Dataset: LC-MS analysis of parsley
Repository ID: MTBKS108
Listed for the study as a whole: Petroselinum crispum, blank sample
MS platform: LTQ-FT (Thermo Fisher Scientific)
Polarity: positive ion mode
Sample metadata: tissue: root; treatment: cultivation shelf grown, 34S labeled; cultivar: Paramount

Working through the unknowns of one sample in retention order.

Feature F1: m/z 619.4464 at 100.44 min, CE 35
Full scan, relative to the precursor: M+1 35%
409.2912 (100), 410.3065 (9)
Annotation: Tentative composition C39H59N2O4+. This scan alone may not settle the call. Much of the strong signal is not assigned to this ion.

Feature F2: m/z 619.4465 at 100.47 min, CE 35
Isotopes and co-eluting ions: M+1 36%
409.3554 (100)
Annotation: Tentative composition C39H59N2O4+. This scan alone may not settle the call.

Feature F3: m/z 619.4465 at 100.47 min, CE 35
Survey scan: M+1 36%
409.3191 (100, C24H43NO4+•), 410.3696 (4)
Annotation: Tentative composition C39H59N2O4+. This scan alone may not settle the call.

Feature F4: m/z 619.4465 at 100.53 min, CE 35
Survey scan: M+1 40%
409.3591 (100, C28H45N2+)
Annotation: Tentative composition C39H59N2O4+. This scan alone may not settle the call.

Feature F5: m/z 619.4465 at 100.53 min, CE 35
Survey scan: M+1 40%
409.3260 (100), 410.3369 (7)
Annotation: Tentative composition C39H59N2O4+. This scan alone may not settle the call. Much of the strong signal is not assigned to this ion.

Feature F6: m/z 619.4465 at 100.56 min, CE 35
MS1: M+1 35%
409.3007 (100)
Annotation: Tentative composition C39H59N2O4+. This scan alone may not settle the call.

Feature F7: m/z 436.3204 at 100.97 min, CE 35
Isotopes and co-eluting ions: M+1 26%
391.3236 (100, C28H41N+•)
Annotation: Tentative composition C29H42NO2+. This ion alone may not settle the call.

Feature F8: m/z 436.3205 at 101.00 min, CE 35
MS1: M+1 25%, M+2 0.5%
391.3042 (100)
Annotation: Tentative composition C29H42NO2+. This ion alone may not settle the call. Much of the strong signal is not assigned to this ion.

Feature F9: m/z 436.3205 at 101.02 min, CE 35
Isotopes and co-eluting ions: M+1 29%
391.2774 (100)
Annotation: Tentative composition C29H42NO2+. This ion alone may not settle the call. Much of the strong signal is not assigned to this ion.

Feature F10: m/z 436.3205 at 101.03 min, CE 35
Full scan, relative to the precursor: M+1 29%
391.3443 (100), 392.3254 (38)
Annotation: Tentative composition C29H42NO2+. This ion alone may not settle the call. Much of the strong signal is not assigned to this ion.

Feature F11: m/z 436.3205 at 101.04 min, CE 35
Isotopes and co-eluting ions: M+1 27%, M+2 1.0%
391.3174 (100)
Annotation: Tentative composition C29H42NO2+. This ion alone may not settle the call. Much of the strong signal is not assigned to this ion.

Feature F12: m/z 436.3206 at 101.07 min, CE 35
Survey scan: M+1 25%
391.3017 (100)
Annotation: Tentative composition C29H42NO2+. This ion alone may not settle the call.

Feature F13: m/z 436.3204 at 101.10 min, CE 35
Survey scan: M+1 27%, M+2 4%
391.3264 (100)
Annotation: Tentative composition C29H42NO2+. This ion alone may not settle the call.

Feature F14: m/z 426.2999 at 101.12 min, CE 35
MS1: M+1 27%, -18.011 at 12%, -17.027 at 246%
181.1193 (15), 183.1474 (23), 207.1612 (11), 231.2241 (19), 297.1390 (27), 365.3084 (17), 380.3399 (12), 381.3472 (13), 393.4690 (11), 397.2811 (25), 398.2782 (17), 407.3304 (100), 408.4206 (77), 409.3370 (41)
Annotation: Tentative composition C27H40NO3+. Much of the strong signal is not assigned to this ion.

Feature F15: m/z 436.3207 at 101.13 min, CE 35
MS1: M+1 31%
391.3219 (100, C28H41N+•)
Annotation: Tentative composition C29H42NO2+. This ion alone may not settle the call.

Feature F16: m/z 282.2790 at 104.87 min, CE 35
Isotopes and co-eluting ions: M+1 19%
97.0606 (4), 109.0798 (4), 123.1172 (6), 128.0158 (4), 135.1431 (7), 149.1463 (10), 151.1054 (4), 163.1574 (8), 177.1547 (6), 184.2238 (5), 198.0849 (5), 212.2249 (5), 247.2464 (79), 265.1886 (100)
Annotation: Tentative composition C18H36NO+. Much of the strong signal is not assigned to this ion.

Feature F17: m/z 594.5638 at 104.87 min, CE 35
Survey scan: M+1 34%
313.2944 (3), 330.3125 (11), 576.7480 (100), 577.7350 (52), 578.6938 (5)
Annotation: Likely inorganic or metal-containing ion. This scan alone may not settle the call.

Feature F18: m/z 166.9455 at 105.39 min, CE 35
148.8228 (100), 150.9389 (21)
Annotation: Likely inorganic or metal-containing ion. This scan alone may not settle the call.

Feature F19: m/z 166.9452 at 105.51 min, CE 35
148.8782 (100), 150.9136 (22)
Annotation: Likely inorganic or metal-containing ion. This scan alone may not settle the call.
